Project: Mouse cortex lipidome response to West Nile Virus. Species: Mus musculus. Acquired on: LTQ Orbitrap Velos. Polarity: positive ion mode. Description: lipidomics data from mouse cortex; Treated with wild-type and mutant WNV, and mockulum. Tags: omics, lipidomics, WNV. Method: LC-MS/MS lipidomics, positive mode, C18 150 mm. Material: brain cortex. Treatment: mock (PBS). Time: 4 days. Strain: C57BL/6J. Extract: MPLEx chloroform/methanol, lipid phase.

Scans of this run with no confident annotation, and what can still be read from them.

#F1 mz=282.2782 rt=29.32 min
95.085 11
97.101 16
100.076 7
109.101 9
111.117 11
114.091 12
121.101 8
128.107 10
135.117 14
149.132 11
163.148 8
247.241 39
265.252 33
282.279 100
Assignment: A weak lead: FA 18:1 amide, C18H35NO, [M+H]+. Estimated probability 0.50.
Peaks: 282.279 C18H36NO+ (precursor); 265.252 C18H33O+ (NH3 lost); 247.241 C18H31+ (H2O + NH3 lost); 149.132 C11H17+; 135.117 C10H15+; 128.107 C7H14NO+; 121.101 C9H13+; 114.091 C6H12NO+; 111.117 C8H15+; 109.101 C8H13+; 100.076 C5H10NO+; 97.101 C7H13+; 95.085 C7H11+

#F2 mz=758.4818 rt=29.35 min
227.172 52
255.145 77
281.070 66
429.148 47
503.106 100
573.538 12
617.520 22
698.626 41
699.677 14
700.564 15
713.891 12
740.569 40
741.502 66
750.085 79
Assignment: Tentative composition C44H64N5O6+. This ion alone may not settle the call. Much of the strong signal is not assigned to this ion.

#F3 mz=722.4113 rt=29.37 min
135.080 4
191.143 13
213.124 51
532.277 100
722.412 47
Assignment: [M+Na]+ of C42H57N3O6; best candidate, uncertain: Antioxidant TH-1790, Cc1cc(C(C)(C)C)c(O)c(C)c1Cn1c(=O)n(Cc2c(C)cc(C(C)(C)C)c(O)c2C)c(=O)n(Cc2c(C)cc(C(C)(C)C)c(O)c2C)c1=O. Class: Benzene and substituted derivatives. Estimated probability 0.57.
Candidates for C42H57N3O6 [M+Na]+, with the chance of each: Antioxidant TH-1790, Cc1cc(C(C)(C)C)c(O)c(C)c1Cn1c(=O)n(Cc2c(C)cc(C(C)(C)C)c(O)c2C)c(=O)n(Cc2c(C)cc(C(C)(C)C)c(O)c2C)c1=O (0.57); CCc1cc(Cn2c(=O)n(Cc3cc(CC)c(O)c(C(C)(C)C)c3)c(=O)n(Cc3cc(CC)c(O)c(C(C)(C)C)c3)c2=O)cc(C(C)(C)C)c1O (0.04); CC(C)c1cc(Cn2c(=O)n(Cc3cc(C(C)C)c(O)c(C(C)C)c3)c(=O)n(Cc3cc(C(C)C)c(O)c(C(C)C)c3)c2=O)cc(C(C)C)c1O (0.04); not listed (0.35)
Peaks: 722.412 C42H57N3NaO6+ (precursor); 213.124 C13H18NaO+; 191.143 C13H19O+

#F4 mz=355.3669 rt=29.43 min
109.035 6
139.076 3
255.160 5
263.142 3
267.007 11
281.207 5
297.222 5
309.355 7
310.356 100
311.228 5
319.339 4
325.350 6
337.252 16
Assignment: Likely siloxane background ion. A better scan would help confirm this. Estimated probability 0.93.

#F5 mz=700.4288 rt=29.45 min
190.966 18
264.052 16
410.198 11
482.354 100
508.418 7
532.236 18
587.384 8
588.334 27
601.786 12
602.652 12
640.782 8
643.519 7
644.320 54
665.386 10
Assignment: Tentative composition C42H58N3O6+. This ion alone may not settle the call. Estimated probability 0.56.
Peaks: 588.334 C39H44N2O3+•; 587.384 C37H51N2O4+; 410.198 C27H26N2O2+•; 264.052 C15H8N2O3+•

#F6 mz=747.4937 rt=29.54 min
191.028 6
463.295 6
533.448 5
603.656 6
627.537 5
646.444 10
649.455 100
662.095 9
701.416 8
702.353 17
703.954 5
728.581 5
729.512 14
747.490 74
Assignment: A weak lead: PA 38:4, C41H73O8P, [M+Na]+. A better scan would help confirm this. Estimated probability 0.53.

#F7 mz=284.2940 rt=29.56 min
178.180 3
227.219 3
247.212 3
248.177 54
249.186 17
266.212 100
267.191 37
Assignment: Tentative composition C18H38NO+. A better scan would help confirm this. Much of the strong signal is not assigned to this ion.

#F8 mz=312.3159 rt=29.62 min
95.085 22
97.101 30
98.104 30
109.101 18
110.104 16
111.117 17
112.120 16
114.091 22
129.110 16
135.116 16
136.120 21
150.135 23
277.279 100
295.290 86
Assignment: Losses from the precursor: NH3 to 295.290, H2O + NH3 to 277.279. Small ions: 111.117 C8H15+, 109.101 C8H13+, 97.101 C7H13+, 95.085 C7H11+. No formula scored well. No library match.

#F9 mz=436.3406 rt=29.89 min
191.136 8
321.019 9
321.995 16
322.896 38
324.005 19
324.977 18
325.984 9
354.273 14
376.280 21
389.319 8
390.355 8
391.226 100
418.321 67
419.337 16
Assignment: Tentative composition C26H46NO4+. Much of the strong signal is not assigned to this ion.

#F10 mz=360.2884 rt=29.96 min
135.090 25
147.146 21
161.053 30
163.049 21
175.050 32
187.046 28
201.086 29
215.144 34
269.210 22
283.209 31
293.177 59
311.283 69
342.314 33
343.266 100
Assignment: Tentative composition C23H38NO2+. A better scan would help confirm this. Much of the strong signal is not assigned to this ion.

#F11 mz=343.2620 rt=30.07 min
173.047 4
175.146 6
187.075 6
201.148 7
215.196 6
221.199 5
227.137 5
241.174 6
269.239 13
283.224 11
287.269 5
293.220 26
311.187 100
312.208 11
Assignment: Ion formula C23H35O2+; adduct and structure open. A better scan would help confirm this. Much of the strong signal is not assigned to this ion.

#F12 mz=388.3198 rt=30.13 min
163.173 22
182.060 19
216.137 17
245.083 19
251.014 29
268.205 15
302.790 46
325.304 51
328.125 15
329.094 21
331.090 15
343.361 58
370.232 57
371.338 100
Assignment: Tentative composition C25H42NO2+.

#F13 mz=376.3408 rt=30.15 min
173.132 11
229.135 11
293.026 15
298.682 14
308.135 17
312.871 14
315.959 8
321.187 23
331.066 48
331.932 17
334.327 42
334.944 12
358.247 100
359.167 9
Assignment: Tentative composition C21H46NO4+. A better scan would help confirm this. Much of the strong signal is not assigned to this ion.

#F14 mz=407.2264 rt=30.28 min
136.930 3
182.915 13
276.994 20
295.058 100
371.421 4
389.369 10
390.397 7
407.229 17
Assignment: Ion formula C20H39O4S2+; adduct and structure open. A better scan would help confirm this. Much of the strong signal is not assigned to this ion.

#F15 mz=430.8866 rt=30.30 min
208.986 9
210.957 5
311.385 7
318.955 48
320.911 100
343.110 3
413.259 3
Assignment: Likely inorganic or metal-containing ion. A better scan would help confirm this. Estimated probability 0.78.
